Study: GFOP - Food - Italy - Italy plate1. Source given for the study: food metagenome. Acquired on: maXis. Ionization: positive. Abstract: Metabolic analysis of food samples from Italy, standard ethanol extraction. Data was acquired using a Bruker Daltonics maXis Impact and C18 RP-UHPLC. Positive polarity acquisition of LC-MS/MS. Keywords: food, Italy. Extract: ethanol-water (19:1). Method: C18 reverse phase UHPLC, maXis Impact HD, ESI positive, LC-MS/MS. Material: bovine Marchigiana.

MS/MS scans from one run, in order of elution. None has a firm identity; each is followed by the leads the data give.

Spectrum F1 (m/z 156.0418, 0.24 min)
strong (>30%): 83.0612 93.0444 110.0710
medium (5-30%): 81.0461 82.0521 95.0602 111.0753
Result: By mass alone: 93.0444 C5H5N2+.

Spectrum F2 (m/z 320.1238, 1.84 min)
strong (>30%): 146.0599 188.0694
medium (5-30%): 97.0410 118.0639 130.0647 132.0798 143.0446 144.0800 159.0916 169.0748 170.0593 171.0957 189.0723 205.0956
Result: Tentatively aspartyltryptophan, NC(CC(=O)O)C(=O)NC(Cc1c[nH]c2ccccc12)C(=O)O or a related isomer (C15H17N3O5, [M+H]+). Class: Carboxylic acids and derivatives. Estimated probability 0.62.
Peak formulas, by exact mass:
  188.0694 C11H10NO2+ (C4H8N2O3 lost)
  170.0593 C11H8NO+ (C4H10N2O4 lost)
  159.0916 C10H11N2+ (C5H7NO5 lost)
  146.0599 C9H8NO+ (C6H10N2O4 lost)
  144.0800 C10H10N+ (C5H8N2O5 lost)
  143.0446 C5H7N2O3+ (C10H11NO2 lost)
  132.0798 C9H10N+ (C6H8N2O5 lost)
  130.0647 C9H8N+ (C6H10N2O5 lost)
Structure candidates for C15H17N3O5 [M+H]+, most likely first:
  aspartyltryptophan, NC(CC(=O)O)C(=O)NC(Cc1c[nH]c2ccccc12)C(=O)O: 0.62
  NC(CC(=O)NC(Cc1c[nH]c2ccccc12)C(=O)O)C(=O)O: 0.04
  not listed: 0.34

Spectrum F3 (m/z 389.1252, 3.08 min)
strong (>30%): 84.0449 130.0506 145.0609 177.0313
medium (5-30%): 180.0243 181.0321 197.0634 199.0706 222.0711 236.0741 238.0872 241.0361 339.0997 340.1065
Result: By mass alone: 130.0506 C5H8NO3+, 84.0449 C4H6NO+. Possible markers: 84.0449 (glutamate or glutamine fragment).

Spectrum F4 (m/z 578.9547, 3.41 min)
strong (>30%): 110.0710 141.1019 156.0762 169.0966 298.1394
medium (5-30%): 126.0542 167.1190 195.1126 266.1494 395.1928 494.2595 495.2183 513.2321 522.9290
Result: By mass alone: 167.1190 C9H15N2O+, 156.0762 C6H10N3O2+.

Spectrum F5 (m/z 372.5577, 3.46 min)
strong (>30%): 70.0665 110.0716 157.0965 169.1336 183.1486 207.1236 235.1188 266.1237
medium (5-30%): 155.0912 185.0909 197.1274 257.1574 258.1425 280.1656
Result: Unknown.

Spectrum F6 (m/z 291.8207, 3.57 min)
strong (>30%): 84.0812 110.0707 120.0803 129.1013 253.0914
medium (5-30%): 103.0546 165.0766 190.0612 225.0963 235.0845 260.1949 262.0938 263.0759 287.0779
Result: By mass alone: 84.0812 C5H10N+. Possible markers: 84.0812 (lysine or pipecolate immonium).

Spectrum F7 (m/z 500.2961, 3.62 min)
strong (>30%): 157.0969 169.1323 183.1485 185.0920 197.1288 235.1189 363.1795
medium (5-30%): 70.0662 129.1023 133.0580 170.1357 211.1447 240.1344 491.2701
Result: By mass alone: 70.0662 C4H8N+. Possible markers: 70.0662 (proline immonium).

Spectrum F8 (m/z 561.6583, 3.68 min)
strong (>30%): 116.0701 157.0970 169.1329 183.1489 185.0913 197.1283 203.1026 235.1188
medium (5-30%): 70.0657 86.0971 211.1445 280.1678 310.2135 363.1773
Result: By mass alone: 116.0701 C5H10NO2+, 86.0971 C5H12N+, 70.0657 C4H8N+. Possible markers: 86.0971 (leucine or isoleucine immonium), 70.0657 (proline immonium).
